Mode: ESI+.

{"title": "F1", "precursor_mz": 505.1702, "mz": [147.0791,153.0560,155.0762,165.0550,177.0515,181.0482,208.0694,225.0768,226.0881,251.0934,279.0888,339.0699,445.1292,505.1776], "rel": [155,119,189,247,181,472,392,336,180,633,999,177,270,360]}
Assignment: Ion formula probably C25H29O11+. This scan alone may not settle the call. Retention 15.4 min.
Peak formulas, by exact mass: 505.1776 C25H29O11+ precursor; 339.0699 C15H15O9+; 279.0888 C14H15O6+; 251.0934 C13H15O5+; 225.0768 C11H13O5+; 165.0550 C9H9O3+; 153.0560 C8H9O3+

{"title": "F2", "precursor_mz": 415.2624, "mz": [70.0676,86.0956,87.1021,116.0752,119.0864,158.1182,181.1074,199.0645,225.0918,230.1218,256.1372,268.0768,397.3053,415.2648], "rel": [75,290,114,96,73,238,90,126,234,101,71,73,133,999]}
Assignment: Low-mass fragments fit 119.0864 C9H11+, 86.0956 C5H12N+. Tentative formulas, best first: C21H39N2O4S+ (score 0.09, explains 70%). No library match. Retention 15.4 min.

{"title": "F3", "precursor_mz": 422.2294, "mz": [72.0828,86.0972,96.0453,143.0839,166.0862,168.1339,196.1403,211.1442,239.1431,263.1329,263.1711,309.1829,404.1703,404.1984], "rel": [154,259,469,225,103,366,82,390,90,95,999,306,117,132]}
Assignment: Low-mass fragments fit 96.0453 C5H6NO+, 86.0972 C5H12N+. No confident formula. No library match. Retention 15.4 min.

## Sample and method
Source given for the study: vinegar
MS platform: Agilent 5977B,  TripleTOF5600
Sample: material: commercial vinegar
Dataset: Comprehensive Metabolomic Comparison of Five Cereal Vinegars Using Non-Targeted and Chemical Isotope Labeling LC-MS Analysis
Tags: GC-MS, LC-MS
Accession: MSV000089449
